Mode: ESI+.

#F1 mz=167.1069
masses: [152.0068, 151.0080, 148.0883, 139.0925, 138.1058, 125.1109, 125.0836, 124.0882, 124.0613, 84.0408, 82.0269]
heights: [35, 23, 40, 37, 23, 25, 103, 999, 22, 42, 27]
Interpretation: Candidate ion formulas, none certain: C10H15O2+ 0.13. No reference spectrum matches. Retention 605 s.

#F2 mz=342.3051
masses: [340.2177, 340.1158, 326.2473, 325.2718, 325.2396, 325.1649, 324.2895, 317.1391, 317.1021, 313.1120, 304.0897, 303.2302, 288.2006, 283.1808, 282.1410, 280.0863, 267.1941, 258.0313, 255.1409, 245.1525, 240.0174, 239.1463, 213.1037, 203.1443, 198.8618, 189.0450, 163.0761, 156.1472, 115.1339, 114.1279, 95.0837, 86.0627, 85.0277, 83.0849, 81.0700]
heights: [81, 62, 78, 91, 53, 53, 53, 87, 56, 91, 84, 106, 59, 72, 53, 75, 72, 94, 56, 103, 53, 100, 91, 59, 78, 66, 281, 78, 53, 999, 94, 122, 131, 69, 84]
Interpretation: Low-mass fragments fit 114.1279 C7H16N+, 83.0849 C6H11+, 81.0700 C6H9+. No formula scored well. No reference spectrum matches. Retention 295 s.

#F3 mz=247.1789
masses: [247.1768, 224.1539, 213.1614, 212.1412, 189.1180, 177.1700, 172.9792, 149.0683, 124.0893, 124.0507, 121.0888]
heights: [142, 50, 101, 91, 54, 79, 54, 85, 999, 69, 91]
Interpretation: Candidate ion formulas, none certain: C15H23N2O+ 0.11. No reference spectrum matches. Retention 437 s.

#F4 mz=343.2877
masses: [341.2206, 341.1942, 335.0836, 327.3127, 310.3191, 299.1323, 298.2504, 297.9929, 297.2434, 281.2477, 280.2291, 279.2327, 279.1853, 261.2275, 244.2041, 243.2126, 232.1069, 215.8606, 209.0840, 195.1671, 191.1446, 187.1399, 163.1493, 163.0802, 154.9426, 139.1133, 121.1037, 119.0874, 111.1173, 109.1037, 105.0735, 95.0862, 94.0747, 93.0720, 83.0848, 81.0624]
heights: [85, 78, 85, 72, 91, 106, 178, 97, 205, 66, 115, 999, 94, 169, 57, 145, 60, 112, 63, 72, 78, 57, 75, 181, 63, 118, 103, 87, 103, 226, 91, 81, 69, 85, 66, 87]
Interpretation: Low-mass fragments fit 111.1173 C8H15+, 95.0862 C7H11+, 83.0848 C6H11+. No formula scored well. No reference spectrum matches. Retention 357 s.

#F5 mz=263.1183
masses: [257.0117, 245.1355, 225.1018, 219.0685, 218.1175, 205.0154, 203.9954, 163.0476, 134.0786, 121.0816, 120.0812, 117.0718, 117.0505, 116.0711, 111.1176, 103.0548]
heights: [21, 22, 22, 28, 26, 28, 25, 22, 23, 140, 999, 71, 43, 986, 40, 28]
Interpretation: Low-mass fragments fit 116.0711 C5H10NO2+. No formula scored well. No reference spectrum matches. Retention 130 s.

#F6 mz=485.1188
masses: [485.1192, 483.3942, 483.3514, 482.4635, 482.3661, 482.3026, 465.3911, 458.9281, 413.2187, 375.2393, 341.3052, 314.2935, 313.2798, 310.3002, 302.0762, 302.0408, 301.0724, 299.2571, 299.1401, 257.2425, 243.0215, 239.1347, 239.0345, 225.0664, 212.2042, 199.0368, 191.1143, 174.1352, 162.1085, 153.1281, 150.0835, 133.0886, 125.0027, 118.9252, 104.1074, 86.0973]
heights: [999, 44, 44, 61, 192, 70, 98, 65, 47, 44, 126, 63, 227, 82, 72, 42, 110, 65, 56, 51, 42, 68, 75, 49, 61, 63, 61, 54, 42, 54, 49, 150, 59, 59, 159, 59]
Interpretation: Low-mass fragments fit 153.1281 C10H17O+, 104.1074 C5H14NO+, 86.0973 C5H12N+. Possible markers: 104.1074 (choline), 86.0973 (leucine or isoleucine immonium). No formula scored well. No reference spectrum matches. Retention 410 s.

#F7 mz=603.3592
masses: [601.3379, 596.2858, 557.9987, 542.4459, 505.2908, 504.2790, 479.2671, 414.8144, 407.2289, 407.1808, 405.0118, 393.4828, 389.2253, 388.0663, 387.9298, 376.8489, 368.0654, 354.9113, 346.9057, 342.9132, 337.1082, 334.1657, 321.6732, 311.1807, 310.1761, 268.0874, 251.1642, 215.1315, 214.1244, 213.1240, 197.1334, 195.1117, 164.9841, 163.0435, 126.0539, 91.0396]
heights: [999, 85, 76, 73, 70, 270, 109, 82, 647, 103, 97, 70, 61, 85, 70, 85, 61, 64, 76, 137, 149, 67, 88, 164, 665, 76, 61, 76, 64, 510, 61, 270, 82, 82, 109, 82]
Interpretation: Low-mass fragments fit 91.0396 C3H7O3+. No formula scored well. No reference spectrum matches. Retention 117 s.

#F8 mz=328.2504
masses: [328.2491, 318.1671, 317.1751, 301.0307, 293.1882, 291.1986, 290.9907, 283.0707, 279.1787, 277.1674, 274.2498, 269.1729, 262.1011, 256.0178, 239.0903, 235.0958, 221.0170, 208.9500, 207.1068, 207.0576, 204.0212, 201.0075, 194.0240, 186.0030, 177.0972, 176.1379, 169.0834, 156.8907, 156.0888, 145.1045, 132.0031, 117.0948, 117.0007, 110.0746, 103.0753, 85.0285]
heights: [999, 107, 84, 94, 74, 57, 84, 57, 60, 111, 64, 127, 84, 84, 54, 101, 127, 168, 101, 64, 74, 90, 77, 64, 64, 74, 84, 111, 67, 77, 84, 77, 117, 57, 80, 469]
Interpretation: Tentative composition C18H34NO4+. A better scan would help confirm this. Retention 257 s.

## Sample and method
Sample origin: Homo sapiens
MS platform: impact
Sample: time: day 12; clinical group: healthy; method: C18 reverse phase, ESI positive, Maxis Impact HD; material: feces; extract: ethanol-water (9:1)
Dataset: Malawi Legume Study
